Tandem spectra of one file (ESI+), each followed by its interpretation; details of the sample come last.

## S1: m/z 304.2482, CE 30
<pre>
	55.0550=14
	69.0707=287 C5H9+
	70.0741=13
	71.0499=22
	83.0863=11
	89.0605=11
	111.1174=999 C8H15+
	112.1207=82
	199.1695=67 C12H23O2+
	200.1729=11
</pre>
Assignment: [M+NH4]+ of C16H30O4, probably 2,2,4-Trimethyl-1,3-pentadienol diisobutyrate, CC(C)C(=O)OCC(C)(C)C(OC(=O)C(C)C)C(C)C. Likely class: Carboxylic acids and derivatives. It comes off at 16.8 min.
Candidates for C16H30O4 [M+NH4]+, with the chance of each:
2,2,4-Trimethyl-1,3-pentadienol diisobutyrate, CC(C)C(=O)OCC(C)(C)C(OC(=O)C(C)C)C(C)C, p=0.87
(3-butanoyloxy-2,2,4-trimethylpentyl) butanoate, CCCC(=O)OCC(C)(C)C(OC(=O)CCC)C(C)C, p=0.04
other, p=0.09

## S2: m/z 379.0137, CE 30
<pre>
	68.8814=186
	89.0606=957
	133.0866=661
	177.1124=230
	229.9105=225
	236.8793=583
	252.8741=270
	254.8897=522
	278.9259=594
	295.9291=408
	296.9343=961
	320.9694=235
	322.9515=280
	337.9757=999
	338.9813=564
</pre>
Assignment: Likely inorganic or metal-containing ion. It comes off at 16.8 min.

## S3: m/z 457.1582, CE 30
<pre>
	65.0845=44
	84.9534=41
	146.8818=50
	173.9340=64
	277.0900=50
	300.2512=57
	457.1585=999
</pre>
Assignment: Composition C21H26N2NaO8+; not identified further. This ion alone may not settle the call. It comes off at 16.8 min.

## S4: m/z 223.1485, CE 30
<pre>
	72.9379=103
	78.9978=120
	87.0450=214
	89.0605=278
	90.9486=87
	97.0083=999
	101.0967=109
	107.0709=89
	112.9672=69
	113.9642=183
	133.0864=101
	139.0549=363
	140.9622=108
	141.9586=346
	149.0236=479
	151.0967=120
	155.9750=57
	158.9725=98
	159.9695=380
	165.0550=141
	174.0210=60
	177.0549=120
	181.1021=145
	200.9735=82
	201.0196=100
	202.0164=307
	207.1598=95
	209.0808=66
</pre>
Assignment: Losses from the precursor: C3H6 to 181.1021. It comes off at 16.8 min.

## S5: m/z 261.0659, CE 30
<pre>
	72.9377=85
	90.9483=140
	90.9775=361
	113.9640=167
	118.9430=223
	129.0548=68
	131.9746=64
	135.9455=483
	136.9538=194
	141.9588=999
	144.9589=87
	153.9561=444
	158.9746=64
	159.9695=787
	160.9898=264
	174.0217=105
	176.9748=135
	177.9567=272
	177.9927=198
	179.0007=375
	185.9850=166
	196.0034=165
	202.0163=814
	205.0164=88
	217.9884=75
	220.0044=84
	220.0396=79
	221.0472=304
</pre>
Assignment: Reads as iron adduct ion (FeC9H19NO4+). It comes off at 16.8 min.

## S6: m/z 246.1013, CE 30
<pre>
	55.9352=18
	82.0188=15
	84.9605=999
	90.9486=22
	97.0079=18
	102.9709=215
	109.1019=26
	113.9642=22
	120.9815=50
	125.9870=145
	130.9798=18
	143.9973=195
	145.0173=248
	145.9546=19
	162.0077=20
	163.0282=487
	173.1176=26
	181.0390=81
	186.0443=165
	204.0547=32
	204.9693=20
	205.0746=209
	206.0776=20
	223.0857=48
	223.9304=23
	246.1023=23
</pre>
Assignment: Reads as calcium adduct ion (CaC9H20NO4+). It comes off at 16.8 min.

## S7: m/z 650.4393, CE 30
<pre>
	61.9894=26
	86.0972=72 C5H12N+
	184.0737=999 C5H15NO4P+
	294.0865=36
	404.7146=37
	440.7823=33
</pre>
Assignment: Probably PC 25:1;O, C33H64NO9P, as [M+H]+. It comes off at 16.9 min.

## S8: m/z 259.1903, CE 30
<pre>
	57.0707=189 C4H9+
	61.0653=48 C3H9O+
	101.0603=573 C5H9O2+
	111.0446=396 C6H7O2+
	113.0604=101 C6H9O2+
	117.0232=65
	129.0550=882 C6H9O3+
	133.9498=66
	135.0336=90
	139.9637=93
	147.0655=535 C6H11O4+
	156.9753=95
	171.1022=149 C9H15O3+ loss of C5H12O
	174.9853=999
	185.1184=77 C10H17O3+ loss of C4H10O
	206.1432=55
	217.0323=297
	224.1385=61
</pre>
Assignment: [M+H]+ of C14H26O4; best candidate, uncertain: dibutyladipate, CCCCOC(=O)CCCCC(=O)OCCCC. Likely class: Fatty Acyls. It comes off at 16.9 min.
Candidates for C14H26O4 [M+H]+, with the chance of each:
dibutyladipate, CCCCOC(=O)CCCCC(=O)OCCCC, p=0.54
Diisobutyl adipate, CC(C)COC(=O)CCCCC(=O)OCC(C)C, p=0.19
other, p=0.27

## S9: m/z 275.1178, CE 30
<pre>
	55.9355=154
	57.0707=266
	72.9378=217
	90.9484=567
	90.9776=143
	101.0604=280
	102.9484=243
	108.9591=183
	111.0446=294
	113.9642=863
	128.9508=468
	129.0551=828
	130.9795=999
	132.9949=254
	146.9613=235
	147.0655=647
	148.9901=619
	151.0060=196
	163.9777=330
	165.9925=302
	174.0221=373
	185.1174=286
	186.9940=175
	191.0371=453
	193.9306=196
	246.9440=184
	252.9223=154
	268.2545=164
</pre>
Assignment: Reads as iron adduct ion (FeC11H25NO3+). It comes off at 17.0 min.

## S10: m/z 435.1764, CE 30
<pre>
	57.0344=384 C3H5O+
	75.0448=813 C3H7O2+
	84.9047=103
	93.0554=999 C3H9O3+
	106.0659=249 C7H8N+
	132.0450=671 C8H6NO+
	150.0551=130 C8H8NO2+
	171.1499=140 C9H19N2O+
	225.1030=163 C14H13N2O+
	242.7955=130
	341.2771=137
</pre>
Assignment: Best ion formula, uncertain: C21H27N2O8+. It comes off at 17.0 min.
Candidates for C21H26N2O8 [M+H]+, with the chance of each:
O=C(Nc1ccc(Cc2ccc(NC(=O)OCC(O)CO)cc2)cc1)OCC(O)CO (in silico), p=0.18
other, p=0.82

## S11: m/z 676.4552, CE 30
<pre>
	86.0974=70 C5H12N+
	106.0657=37
	184.0736=999 C5H15NO4P+
	185.0769=53
	225.1031=37
	302.6789=30
	312.0750=30
	349.7953=28
</pre>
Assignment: Likely formula C35H66NO9P ([M+H]+, ion C35H67NO9P+). Likely class: Glycerophospholipids. It comes off at 17.0 min.

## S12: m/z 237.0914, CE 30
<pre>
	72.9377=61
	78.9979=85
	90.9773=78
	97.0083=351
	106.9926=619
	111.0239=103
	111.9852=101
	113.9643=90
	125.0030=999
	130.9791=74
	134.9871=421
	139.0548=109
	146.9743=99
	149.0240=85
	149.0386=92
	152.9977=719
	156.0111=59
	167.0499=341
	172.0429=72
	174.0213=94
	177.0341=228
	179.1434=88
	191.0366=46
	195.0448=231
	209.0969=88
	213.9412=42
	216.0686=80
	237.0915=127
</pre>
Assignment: Losses from the precursor: C3H6 to 195.0448. It comes off at 17.0 min.

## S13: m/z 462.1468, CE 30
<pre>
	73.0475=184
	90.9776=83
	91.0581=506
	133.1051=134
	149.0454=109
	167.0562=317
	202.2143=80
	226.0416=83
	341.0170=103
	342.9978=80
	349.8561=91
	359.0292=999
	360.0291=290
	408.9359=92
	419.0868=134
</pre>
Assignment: Likely siloxane background ion. It comes off at 17.0 min.

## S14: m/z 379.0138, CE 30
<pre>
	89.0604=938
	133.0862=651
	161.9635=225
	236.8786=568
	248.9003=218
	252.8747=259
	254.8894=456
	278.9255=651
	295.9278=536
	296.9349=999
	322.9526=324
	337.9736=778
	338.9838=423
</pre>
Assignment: Likely inorganic or metal-containing ion. It comes off at 17.1 min.

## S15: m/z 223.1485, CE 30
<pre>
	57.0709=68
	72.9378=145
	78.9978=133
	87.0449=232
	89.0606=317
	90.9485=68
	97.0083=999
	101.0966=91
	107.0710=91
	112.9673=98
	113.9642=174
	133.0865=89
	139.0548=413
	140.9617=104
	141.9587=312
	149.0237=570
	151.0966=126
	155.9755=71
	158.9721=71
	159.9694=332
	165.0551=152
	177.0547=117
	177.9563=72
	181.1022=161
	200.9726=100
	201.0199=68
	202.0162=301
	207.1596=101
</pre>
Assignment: Losses from the precursor: C3H6 to 181.1022. It comes off at 17.1 min.

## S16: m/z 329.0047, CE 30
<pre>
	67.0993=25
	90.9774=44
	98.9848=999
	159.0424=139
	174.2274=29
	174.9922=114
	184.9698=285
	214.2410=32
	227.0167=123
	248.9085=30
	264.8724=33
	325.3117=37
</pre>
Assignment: Likely inorganic or metal-containing ion. This scan alone may not settle the call. It comes off at 17.1 min.

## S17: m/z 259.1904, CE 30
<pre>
	57.0707=261 C4H9+
	70.0927=48
	95.0863=64 C7H11+
	101.0603=533 C5H9O2+
	111.0449=613 C6H7O2+
	113.0605=58 C6H9O2+
	122.9248=63
	129.0552=984 C6H9O3+
	130.0587=84
	133.9504=116
	147.0655=611 C6H11O4+
	157.9745=56
	171.1021=155 C9H15O3+ loss of C5H12O
	174.9852=999
	185.1185=111 C10H17O3+ loss of C4H10O
	200.0215=106
	217.0321=499
	245.1761=93 C13H25O4+ loss of CH2
</pre>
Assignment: [M+H]+ of C14H26O4; best candidate, uncertain: dibutyladipate, CCCCOC(=O)CCCCC(=O)OCCCC. Likely class: Fatty Acyls. It comes off at 17.2 min.
Candidates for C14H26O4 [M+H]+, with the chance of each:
dibutyladipate, CCCCOC(=O)CCCCC(=O)OCCCC, p=0.54
Diisobutyl adipate, CC(C)COC(=O)CCCCC(=O)OCC(C)C, p=0.19
other, p=0.27

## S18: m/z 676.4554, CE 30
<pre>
	86.0972=49 C5H12N+
	106.0658=15
	125.0002=23
	184.0736=999 C5H15NO4P+
	185.0774=51
	225.1016=13
</pre>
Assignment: Likely formula C35H66NO9P ([M+H]+, ion C35H67NO9P+). Likely class: Glycerophospholipids. It comes off at 17.3 min.

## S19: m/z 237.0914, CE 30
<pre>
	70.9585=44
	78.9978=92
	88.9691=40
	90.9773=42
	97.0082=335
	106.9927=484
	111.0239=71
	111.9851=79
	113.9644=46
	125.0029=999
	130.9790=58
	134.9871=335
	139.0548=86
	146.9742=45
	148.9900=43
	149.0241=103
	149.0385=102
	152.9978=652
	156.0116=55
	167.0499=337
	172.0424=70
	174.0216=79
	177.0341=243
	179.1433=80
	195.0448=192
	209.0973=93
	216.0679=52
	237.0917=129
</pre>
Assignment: Losses from the precursor: C3H6 to 195.0448. It comes off at 17.3 min.

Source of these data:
Organism listed for the study: Reticulitermes speratus
Instrument: Q Exactive
Sample: organism: Reticulitermes speratus; tissue: Soldier midgut content; isolate: SMC_MT548
Repository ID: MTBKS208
